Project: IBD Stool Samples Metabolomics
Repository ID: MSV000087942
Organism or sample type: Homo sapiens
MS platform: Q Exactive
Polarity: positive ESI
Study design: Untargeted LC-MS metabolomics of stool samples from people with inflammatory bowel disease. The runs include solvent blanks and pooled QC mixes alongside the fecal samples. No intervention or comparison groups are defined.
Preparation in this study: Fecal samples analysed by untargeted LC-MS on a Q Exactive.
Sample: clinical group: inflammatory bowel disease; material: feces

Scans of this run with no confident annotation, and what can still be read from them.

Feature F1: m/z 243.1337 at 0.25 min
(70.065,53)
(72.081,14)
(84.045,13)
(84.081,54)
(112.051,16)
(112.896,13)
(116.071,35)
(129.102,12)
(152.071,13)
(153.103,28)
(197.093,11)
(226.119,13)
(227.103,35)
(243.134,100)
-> Best ion formula, uncertain: C11H19N2O4+. This ion alone may not settle the call.
Peaks: 70.065 = C4H8N+ loss of C7H11NO4; 72.081 = C4H10N+ loss of C7H9NO4; 84.045 = C4H6NO+ loss of C7H13NO3; 84.081 = C5H10N+ loss of C6H9NO4; 116.071 = C5H10NO2+ loss of C6H9NO2; 129.102 = C6H13N2O+ loss of C5H6O3; 152.071 = C8H10NO2+ loss of C3H9NO2; 153.103 = C8H13N2O+ loss of C3H6O3; 197.093 = C9H13N2O3+ loss of C2H6O; 227.103 = C10H15N2O4+ loss of CH4; 243.134 = precursor

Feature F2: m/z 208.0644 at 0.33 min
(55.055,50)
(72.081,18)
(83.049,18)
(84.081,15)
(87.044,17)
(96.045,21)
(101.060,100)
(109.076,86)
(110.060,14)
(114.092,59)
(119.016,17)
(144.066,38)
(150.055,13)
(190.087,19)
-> Best ion formula, uncertain: C7H14NO4S+.
Peaks: 55.055 = C4H7+ loss of C3H7NO4S; 72.081 = C4H10N+ loss of C3H4O4S; 83.049 = C5H7O+ loss of C2H7NO3S; 84.081 = C5H10N+ loss of C2H4O4S; 87.044 = C4H7O2+ loss of C3H7NO2S; 96.045 = C5H6NO+ loss of C2H8O3S; 101.060 = C5H9O2+ loss of C2H5NO2S; 110.060 = C6H8NO+ loss of CH6O3S; 114.092 = C6H12NO+ loss of CH2O3S; 119.016 = C4H7O2S+ loss of C3H7NO2; 144.066 = C6H10NO3+ loss of CH4OS

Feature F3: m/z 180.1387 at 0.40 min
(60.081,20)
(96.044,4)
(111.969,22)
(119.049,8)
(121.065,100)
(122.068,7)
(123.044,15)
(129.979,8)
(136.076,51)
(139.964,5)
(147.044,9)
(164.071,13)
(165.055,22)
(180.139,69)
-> [M]+ of C11H18NO, probably Candicine, C[N+](C)(C)CCc1ccc(O)cc1. Class: Benzene and substituted derivatives.
Peaks: 60.081 = C3H10N+ protonated trimethylamine; 96.044 = C5H6NO+ loss of C6H12; 121.065 = C8H9O+ (*CCc1ccc(O)cc1); 136.076 = C8H10NO+ loss of C3H8; 180.139 = precursor
Chance of each structure for C11H18NO [M]+: Candicine, C[N+](C)(C)CCc1ccc(O)cc1 0.78; none of these 0.22

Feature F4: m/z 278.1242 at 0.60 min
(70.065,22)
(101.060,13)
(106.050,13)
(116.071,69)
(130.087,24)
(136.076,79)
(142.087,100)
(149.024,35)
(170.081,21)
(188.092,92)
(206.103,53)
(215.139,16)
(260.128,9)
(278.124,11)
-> Likely formula C11H19NO7 ([M+H]+, ion C11H20NO7+).
Peaks: 70.065 = C4H8N+; 101.060 = C5H9O2+ loss of C6H11NO5; 106.050 = C3H8NO3+ loss of C8H12O4; 116.071 = C5H10NO2+ loss of C6H10O5; 130.087 = C6H12NO2+ loss of C5H8O5; 136.076 = C8H10NO+ loss of C3H10O6; 142.087 = C7H12NO2+ loss of C4H8O5; 149.024 = C8H5O3+ loss of C3H15NO4; 170.081 = C8H12NO3+ loss of C3H8O4; 188.092 = C8H14NO4+ loss of C3H6O3; 206.103 = C8H16NO5+ loss of C3H4O2; 278.124 = precursor

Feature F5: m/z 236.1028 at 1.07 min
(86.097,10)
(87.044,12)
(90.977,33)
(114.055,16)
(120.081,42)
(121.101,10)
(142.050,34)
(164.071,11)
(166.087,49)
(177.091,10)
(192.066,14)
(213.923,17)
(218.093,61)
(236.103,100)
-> Likely formula C11H13N3O3 ([M+H]+, ion C11H14N3O3+).
Peaks: 87.044 = C4H7O2+ loss of C7H7N3O; 114.055 = C5H8NO2+ loss of C6H6N2O; 120.081 = C8H10N+ loss of C3H4N2O3; 121.101 = C9H13+ loss of C2HN3O3; 142.050 = C6H8NO3+ loss of C5H6N2; 164.071 = C9H10NO2+ loss of C2H4N2O; 166.087 = C9H12NO2+ loss of C2H2N2O; 192.066 = C10H10NO3+ loss of CH4N2; 218.093 = C11H12N3O2+ loss of H2O; 236.103 = precursor
Chance of each structure for C11H13N3O3 [M+H]+: 4-[(2-oxo-1,3-dihydrobenzimidazol-5-yl)amino]butanoic acid, O=C(O)CCCNc1ccc2[nH]c(=O)[nH]c2c1 0.17; none of these 0.83

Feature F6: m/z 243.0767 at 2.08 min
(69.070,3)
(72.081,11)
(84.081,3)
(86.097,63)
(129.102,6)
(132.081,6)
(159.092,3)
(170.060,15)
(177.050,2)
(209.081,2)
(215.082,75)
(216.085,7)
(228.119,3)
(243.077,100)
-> Likely formula C13H10N2O3 ([M+H]+, ion C13H11N2O3+). A better scan would help confirm this.
Peaks: 170.060 = C11H8NO+ loss of C2H3NO2; 215.082 = C12H11N2O2+ loss of CO; 243.077 = precursor

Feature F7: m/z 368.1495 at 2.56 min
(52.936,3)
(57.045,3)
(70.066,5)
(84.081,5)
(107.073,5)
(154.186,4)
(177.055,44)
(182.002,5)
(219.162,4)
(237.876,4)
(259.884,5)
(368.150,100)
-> Best ion formula, uncertain: C21H22NO5+.
Peaks: 70.066 = C4H8N+; 84.081 = C5H10N+; 107.073 = C7H9N+•; 177.055 = C10H9O3+ loss of C11H13NO2; 368.150 = precursor

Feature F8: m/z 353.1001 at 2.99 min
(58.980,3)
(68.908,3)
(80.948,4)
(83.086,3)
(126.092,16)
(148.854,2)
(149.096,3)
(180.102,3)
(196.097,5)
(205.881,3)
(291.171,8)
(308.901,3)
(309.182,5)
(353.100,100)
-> Ion formula C18H18NaO6+; adduct and structure open. This ion alone may not settle the call.

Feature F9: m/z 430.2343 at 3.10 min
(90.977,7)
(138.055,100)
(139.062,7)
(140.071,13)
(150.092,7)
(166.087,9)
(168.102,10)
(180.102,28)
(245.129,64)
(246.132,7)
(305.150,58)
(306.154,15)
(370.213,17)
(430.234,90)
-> Likely formula C23H31N3O5 ([M+H]+, ion C23H32N3O5+).
Peaks: 138.055 = C7H8NO2+; 140.071 = C7H10NO2+; 150.092 = C9H12NO+; 166.087 = C9H12NO2+; 168.102 = C9H14NO2+; 180.102 = C10H14NO2+; 245.129 = C14H17N2O2+ loss of C9H15NO3; 305.150 = C16H21N2O4+ loss of C7H11NO; 370.213 = C21H28N3O3+ loss of C2H4O2; 430.234 = precursor

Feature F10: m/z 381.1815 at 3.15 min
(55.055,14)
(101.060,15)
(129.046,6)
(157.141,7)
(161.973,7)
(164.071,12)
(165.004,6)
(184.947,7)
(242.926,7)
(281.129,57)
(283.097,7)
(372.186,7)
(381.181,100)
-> Likely formula C22H24N2O4 ([M+H]+, ion C22H25N2O4+).
Peaks: 55.055 = C4H7+; 101.060 = C5H9O2+; 129.046 = C8H5N2+; 164.071 = C9H10NO2+; 281.129 = C17H17N2O2+ loss of C5H8O2; 283.097 = C17H15O4+ loss of C5H10N2; 381.181 = precursor

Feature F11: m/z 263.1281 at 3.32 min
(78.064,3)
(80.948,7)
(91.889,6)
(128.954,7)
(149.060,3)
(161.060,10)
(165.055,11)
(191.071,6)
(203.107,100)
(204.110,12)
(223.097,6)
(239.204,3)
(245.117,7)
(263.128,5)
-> Likely formula C15H18O4 ([M+H]+, ion C15H19O4+).
Peaks: 161.060 = C10H9O2+ loss of C5H10O2; 165.055 = C9H9O3+ loss of C6H10O; 191.071 = C11H11O3+ loss of C4H8O; 203.107 = C13H15O2+ loss of C2H4O2; 223.097 = C12H15O4+ loss of C3H4; 245.117 = C15H17O3+ loss of H2O; 263.128 = precursor

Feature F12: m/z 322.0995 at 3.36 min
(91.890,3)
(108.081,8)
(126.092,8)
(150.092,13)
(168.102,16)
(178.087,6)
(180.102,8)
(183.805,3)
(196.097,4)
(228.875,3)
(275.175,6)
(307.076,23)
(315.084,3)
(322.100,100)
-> Fragments with one fitting formula: 126.092 C7H12NO+, 108.081 C7H10N+. Candidate ion formulas, none certain: C19H17NO2P+ (60% of fragment height); C15H14F2N3O3+ (68% of fragment height). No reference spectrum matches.

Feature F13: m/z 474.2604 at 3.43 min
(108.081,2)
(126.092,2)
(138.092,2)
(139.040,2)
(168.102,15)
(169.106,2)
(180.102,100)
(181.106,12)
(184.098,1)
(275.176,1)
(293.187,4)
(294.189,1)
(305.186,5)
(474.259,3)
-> Candidate ion formulas, none certain: C25H36N3O6+ (92% of fragment height). The first would be C25H35N3O6 as [M+H]+. Assuming C25H36N3O6+: fragment formulas: 305.186 C17H25N2O3+, 293.187 C16H25N2O3+, 180.102 C10H14NO2+, 168.102 C9H14NO2+. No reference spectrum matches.

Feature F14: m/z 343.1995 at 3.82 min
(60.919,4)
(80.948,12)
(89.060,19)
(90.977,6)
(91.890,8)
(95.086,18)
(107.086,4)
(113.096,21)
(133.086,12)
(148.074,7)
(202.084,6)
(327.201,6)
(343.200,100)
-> Best ion formula, uncertain: C18H28N2NaO3+.
Peaks: 95.086 = C7H11+; 107.086 = C8H11+; 113.096 = C7H13O+; 148.074 = C7H11NNaO+ loss of C11H17NO2; 202.084 = C10H13NNaO2+ loss of C8H15NO; 343.200 = precursor

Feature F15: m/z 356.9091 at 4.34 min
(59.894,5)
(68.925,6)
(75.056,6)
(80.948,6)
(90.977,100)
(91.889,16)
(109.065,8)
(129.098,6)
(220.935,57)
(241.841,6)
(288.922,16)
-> Fragments with one fitting formula: 109.065 C7H9O+, 75.056 C2H7N2O+. No formula scored well. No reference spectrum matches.
